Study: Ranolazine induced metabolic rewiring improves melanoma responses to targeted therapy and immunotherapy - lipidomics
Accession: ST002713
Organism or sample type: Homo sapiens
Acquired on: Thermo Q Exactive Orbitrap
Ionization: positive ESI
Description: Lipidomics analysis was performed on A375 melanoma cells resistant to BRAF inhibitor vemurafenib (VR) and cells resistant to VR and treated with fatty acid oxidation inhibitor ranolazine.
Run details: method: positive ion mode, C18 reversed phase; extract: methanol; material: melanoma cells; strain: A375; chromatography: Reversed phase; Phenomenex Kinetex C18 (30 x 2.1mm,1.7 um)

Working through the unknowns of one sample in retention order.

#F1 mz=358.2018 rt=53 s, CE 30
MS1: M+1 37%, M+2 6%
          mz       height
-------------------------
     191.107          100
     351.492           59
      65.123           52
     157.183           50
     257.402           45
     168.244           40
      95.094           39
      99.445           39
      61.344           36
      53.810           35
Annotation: Composition C21H28NO4+; not identified further. Some main peaks are unassigned, so the spectrum may be mixed.

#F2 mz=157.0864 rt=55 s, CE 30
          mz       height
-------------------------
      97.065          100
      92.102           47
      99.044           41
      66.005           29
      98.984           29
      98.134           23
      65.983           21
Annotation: Best ion formula, uncertain: C8H13O3+. A better scan would help confirm this. The spectrum may be mixed.

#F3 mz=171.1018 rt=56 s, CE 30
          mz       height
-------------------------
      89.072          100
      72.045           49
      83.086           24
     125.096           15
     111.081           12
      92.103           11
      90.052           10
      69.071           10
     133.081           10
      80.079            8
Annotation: Composition C9H15O3+; not identified further. A better scan would help confirm this. The spectrum may be mixed.
